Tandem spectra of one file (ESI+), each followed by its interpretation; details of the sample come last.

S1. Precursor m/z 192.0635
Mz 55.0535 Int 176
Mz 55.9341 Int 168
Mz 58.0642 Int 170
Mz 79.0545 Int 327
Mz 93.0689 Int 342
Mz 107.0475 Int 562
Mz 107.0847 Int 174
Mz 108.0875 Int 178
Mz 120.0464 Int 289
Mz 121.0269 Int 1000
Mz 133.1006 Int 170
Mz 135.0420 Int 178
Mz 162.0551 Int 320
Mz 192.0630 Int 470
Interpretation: Tentative composition C10H10NO3+. Estimated probability 0.82. Retention 26.1 min.
Peak assignments: 55.0535 C4H7+; 79.0545 C6H7+; 93.0689 C7H9+; 107.0475 C7H7O+; 121.0269 C7H5O2+; 135.0420 C8H7O2+; 192.0630 C10H10NO3+ (precursor)

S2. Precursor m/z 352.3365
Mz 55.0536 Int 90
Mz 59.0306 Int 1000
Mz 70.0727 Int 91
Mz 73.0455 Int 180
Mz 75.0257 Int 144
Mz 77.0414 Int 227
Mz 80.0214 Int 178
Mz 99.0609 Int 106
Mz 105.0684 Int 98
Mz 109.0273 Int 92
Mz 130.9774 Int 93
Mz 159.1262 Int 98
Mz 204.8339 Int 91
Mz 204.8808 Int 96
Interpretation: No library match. No formula scored well. Fragments with one fitting formula: 105.0684 C8H9+, 55.0536 C4H7+. Retention 25.9 min.

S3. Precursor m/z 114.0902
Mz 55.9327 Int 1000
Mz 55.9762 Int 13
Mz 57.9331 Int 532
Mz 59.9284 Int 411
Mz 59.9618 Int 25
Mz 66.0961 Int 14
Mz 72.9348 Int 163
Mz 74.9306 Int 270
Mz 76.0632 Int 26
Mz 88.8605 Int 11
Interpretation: Likely inorganic or metal-containing ion. Estimated probability 0.80. Retention 25.8 min.

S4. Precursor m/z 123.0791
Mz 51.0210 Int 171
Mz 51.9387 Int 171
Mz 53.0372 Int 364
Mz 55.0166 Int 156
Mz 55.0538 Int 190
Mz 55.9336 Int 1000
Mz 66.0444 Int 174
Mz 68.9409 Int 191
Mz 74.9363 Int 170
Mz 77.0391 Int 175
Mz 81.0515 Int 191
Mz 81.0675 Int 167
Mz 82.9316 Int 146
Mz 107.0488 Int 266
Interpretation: Likely formula C8H10O ([M+H]+, ion C8H11O+). Some main peaks are unassigned, so the spectrum may be mixed. Retention 26.4 min.

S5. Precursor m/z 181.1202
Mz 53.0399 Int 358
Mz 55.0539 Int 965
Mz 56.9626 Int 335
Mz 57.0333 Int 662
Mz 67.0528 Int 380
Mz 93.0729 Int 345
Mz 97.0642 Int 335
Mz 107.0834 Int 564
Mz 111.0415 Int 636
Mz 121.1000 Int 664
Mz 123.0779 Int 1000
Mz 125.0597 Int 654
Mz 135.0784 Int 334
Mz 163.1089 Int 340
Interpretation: Likely formula C11H16O2 ([M+H]+, ion C11H17O2+). Retention 25.9 min.

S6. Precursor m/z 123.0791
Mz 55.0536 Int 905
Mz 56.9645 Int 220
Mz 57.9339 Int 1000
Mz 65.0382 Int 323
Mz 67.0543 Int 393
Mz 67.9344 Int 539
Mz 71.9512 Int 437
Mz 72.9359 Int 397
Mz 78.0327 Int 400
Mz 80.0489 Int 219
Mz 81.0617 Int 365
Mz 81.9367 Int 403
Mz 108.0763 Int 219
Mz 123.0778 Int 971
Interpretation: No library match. No formula scored well. Fragments with one fitting formula: 80.0489 C5H6N+, 78.0327 C5H4N+, 67.0543 C5H7+, 65.0382 C5H5+, 55.0536 C4H7+. Retention 26.4 min.

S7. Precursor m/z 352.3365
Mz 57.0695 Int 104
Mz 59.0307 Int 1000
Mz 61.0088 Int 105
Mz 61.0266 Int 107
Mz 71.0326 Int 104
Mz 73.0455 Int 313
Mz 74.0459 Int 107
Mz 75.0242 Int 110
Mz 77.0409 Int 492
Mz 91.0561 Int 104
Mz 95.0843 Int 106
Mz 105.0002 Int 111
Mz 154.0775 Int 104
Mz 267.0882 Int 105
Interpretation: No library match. No formula scored well. Fragments with one fitting formula: 95.0843 C7H11+, 57.0695 C4H9+. Retention 26.0 min.

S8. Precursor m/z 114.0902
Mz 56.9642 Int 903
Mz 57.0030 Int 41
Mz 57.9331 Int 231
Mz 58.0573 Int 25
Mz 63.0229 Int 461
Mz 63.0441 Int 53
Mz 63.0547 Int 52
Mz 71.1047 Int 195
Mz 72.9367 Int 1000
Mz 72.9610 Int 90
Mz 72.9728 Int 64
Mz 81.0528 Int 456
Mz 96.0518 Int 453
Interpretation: Tentative composition C6H12NO+. Some main peaks are unassigned, so the spectrum may be mixed. Retention 26.3 min.

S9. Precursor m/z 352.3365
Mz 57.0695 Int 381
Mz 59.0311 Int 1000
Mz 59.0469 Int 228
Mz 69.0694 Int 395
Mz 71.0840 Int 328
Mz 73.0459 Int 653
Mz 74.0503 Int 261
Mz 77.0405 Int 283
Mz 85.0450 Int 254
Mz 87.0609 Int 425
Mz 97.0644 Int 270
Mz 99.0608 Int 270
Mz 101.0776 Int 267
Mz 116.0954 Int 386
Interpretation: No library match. No formula scored well. Fragments with one fitting formula: 97.0644 C6H9O+, 71.0840 C5H11+, 69.0694 C5H9+, 57.0695 C4H9+. Retention 25.9 min.

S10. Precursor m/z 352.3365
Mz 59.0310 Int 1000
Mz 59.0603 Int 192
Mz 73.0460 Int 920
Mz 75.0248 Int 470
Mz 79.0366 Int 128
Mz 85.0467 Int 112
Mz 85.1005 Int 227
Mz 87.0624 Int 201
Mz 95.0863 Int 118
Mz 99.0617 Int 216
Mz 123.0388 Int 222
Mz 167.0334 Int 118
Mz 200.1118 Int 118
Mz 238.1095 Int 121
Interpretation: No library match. No formula scored well. Fragments with one fitting formula: 85.1005 C6H13+, 59.0603 C2H7N2+. Retention 26.2 min.

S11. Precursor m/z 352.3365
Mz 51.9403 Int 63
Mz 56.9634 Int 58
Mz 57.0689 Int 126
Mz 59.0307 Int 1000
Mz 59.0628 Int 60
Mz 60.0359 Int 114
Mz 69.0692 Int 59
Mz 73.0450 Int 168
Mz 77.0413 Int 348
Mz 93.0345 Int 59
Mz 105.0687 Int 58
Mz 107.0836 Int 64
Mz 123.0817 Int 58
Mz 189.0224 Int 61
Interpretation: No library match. No formula scored well. Fragments with one fitting formula: 105.0687 C8H9+, 69.0692 C5H9+, 57.0689 C4H9+. Retention 25.8 min.

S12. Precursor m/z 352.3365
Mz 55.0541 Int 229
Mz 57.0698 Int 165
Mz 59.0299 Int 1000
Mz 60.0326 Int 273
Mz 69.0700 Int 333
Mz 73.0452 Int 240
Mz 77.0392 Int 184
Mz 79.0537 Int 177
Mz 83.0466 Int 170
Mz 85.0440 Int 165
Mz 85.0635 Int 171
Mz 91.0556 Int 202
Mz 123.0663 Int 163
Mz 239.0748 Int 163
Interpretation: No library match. No formula scored well. Fragments with one fitting formula: 79.0537 C6H7+, 69.0700 C5H9+, 57.0698 C4H9+, 55.0541 C4H7+. Retention 26.3 min.

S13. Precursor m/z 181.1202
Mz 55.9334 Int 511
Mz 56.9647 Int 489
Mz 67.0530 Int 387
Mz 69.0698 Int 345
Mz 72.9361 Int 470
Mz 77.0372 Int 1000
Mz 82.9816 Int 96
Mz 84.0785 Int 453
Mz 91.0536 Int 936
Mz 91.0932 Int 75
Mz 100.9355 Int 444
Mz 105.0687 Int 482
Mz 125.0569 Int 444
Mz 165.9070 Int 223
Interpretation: Likely formula C11H16O2 ([M+H]+, ion C11H17O2+). Estimated probability 0.78. Retention 26.0 min.
Peak assignments: 67.0530 C5H7+; 69.0698 C5H9+; 77.0372 C6H5+; 91.0536 C7H7+; 105.0687 C8H9+

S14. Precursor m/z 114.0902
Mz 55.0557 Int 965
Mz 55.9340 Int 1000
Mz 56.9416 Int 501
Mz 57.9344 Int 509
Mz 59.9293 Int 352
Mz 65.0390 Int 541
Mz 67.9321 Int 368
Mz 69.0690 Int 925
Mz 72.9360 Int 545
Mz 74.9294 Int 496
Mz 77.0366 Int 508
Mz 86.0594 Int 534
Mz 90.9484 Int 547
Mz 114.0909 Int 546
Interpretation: Likely formula C6H11NO ([M+H]+, ion C6H12NO+). Some main peaks are unassigned, so the spectrum may be mixed. Retention 25.8 min.

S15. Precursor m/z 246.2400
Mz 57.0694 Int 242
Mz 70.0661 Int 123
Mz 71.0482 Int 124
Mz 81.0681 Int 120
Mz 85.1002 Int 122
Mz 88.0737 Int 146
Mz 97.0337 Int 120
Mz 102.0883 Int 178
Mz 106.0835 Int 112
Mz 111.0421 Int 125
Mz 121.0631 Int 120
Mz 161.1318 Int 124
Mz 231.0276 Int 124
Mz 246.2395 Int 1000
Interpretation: Tentative composition C14H32NO2+. Retention 26.2 min.

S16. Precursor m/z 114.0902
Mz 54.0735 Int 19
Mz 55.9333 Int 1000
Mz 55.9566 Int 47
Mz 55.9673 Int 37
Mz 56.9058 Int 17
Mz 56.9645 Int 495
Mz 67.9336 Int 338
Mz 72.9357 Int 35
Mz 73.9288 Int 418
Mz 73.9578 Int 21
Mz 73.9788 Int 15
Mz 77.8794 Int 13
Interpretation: Likely inorganic or metal-containing ion. Estimated probability 0.80. Retention 25.9 min.

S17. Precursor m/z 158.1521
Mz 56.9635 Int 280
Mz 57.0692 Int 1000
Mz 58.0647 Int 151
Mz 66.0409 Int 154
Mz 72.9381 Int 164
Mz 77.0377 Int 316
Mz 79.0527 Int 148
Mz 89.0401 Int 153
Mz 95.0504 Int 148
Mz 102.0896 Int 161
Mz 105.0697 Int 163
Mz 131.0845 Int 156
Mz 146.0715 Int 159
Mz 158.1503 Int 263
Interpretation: The ion is C9H20NO+. This scan alone may not settle the call. Retention 26.4 min.

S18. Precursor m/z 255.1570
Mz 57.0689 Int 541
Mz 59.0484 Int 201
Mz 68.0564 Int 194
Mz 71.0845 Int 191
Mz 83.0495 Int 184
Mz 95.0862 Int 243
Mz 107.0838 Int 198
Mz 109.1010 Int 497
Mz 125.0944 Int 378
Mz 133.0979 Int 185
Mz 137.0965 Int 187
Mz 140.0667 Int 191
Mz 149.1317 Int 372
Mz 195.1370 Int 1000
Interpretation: Likely formula C14H22O4 ([M+H]+, ion C14H23O4+). Estimated probability 0.77. Retention 26.4 min.
Peak assignments: 57.0689 C4H9+; 59.0484 C3H7O+; 71.0845 C5H11+; 83.0495 C5H7O+; 107.0838 C8H11+; 109.1010 C8H13+; 125.0944 C8H13O+; 149.1317 C11H17+; 195.1370 C12H19O2+

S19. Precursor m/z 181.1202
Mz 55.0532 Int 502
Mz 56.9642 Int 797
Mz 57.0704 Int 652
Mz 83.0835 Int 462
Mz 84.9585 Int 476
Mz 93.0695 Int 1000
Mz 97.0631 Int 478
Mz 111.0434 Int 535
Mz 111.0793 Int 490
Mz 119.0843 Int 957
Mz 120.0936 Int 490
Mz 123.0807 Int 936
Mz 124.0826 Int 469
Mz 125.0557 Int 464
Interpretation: The ion is C11H17O2+. Retention 26.0 min.

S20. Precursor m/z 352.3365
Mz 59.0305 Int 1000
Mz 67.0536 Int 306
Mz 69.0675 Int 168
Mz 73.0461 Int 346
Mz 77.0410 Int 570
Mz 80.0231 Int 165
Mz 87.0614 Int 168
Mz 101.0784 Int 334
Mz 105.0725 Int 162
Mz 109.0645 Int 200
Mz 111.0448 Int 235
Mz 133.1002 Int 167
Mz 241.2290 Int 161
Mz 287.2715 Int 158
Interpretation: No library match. No formula scored well. Fragments with one fitting formula: 133.1002 C10H13+, 109.0645 C7H9O+, 80.0231 C3H2N3+, 67.0536 C5H7+. Retention 26.3 min.

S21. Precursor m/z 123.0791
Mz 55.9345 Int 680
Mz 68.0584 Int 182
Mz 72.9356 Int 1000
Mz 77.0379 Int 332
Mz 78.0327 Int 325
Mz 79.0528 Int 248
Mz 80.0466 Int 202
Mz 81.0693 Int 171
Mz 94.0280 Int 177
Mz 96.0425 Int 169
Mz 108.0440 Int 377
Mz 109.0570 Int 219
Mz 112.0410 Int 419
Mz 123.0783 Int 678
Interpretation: Tentative composition C8H11O+. Some main peaks are unassigned, so the spectrum may be mixed. Retention 26.2 min.

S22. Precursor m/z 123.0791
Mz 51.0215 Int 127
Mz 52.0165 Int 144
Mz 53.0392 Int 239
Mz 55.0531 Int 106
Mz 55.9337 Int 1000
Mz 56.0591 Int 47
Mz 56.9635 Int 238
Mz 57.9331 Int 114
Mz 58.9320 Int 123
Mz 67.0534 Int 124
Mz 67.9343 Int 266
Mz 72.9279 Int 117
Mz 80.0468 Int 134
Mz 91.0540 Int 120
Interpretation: Likely formula C8H10O ([M+H]+, ion C8H11O+). Some main peaks are unassigned, so the spectrum may be mixed. Retention 26.3 min.

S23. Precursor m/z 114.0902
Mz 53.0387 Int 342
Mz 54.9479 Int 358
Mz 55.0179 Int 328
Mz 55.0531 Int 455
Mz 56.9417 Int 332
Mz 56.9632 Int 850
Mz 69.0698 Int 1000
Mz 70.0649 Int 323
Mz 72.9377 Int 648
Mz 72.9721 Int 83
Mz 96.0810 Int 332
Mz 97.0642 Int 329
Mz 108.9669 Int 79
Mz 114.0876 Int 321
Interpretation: Likely formula C6H11NO ([M+H]+, ion C6H12NO+). Estimated probability 0.83. Retention 26.3 min.
Structure candidates for C6H11NO [M+H]+, most likely first: Caprolactam, OC1=NCCCCC1 (0.17); 3-amino-4-methylpent-4-enal, C=C(C)C(N)CC=O (0.03); something else (0.80)
Peak assignments: 53.0387 C4H5+; 55.0179 C3H3O+; 55.0531 C4H7+; 69.0698 C5H9+; 70.0649 C4H8N+; 96.0810 C6H10N+; 97.0642 C6H9O+

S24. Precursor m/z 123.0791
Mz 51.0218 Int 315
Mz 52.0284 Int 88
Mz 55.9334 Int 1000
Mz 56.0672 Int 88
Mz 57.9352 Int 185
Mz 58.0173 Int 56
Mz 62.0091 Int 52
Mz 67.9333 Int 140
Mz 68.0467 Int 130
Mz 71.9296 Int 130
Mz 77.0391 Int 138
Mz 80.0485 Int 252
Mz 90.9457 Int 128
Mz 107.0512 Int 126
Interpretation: Tentative composition C8H11O+. This scan alone may not settle the call. Some main peaks are unassigned, so the spectrum may be mixed. Retention 26.1 min.

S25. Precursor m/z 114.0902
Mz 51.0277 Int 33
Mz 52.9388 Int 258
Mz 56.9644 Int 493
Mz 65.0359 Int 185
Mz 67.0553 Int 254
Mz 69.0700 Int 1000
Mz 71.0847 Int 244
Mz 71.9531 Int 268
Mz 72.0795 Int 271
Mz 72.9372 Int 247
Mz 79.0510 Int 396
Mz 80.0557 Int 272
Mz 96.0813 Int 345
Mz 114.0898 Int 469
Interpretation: Likely formula C6H11NO ([M+H]+, ion C6H12NO+). Retention 26.0 min.

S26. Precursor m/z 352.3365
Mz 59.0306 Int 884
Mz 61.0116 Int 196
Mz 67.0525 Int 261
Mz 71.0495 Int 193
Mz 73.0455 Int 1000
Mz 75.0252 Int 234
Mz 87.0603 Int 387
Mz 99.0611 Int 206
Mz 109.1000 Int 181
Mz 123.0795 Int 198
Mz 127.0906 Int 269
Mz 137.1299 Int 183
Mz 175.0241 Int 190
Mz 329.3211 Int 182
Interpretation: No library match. No formula scored well. Fragments with one fitting formula: 109.1000 C8H13+, 71.0495 C4H7O+. Retention 26.0 min.

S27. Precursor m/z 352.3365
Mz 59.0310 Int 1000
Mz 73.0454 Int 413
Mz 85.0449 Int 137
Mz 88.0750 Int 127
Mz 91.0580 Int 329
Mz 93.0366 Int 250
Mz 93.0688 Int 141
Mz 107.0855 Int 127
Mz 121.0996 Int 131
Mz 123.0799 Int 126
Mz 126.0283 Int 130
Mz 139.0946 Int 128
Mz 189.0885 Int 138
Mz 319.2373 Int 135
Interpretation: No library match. No formula scored well. Fragments with one fitting formula: 123.0799 C8H11O+, 121.0996 C9H13+, 107.0855 C8H11+, 93.0688 C7H9+, 88.0750 C4H10NO+. Retention 26.1 min.

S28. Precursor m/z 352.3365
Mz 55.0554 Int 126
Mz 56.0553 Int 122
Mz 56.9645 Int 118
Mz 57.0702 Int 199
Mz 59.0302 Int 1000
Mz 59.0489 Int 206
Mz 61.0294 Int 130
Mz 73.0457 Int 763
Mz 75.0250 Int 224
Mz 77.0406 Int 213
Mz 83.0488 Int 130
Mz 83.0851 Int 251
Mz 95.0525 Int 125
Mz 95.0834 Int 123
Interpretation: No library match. No formula scored well. Fragments with one fitting formula: 83.0851 C6H11+, 83.0488 C5H7O+, 59.0489 C3H7O+, 57.0702 C4H9+. Retention 26.2 min.

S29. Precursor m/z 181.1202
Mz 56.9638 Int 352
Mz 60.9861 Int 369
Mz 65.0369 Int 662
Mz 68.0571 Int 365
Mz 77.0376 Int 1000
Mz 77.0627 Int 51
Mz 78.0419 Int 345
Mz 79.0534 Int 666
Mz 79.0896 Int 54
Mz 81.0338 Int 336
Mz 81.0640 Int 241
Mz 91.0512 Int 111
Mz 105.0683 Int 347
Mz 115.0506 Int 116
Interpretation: Likely formula C11H16O2 ([M+H]+, ion C11H17O2+). Some main peaks are unassigned, so the spectrum may be mixed. Retention 25.8 min.

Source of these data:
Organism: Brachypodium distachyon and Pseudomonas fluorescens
Instrument: 6520 Quadrupole Time-of-Flight LC/MS
Preparation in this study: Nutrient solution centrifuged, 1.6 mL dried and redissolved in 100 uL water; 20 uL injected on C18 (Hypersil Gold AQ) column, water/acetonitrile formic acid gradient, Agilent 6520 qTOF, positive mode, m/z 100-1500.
Sample: strain: Bd21 and SBW25; material: plant growth solution
Study: Exometabolome of Brachypodium and rhizosphere Pseudomonas fluorescens with and without Fe
Keywords: Grass, Pseudomonas, Iron deficiency, Phytosiderophore
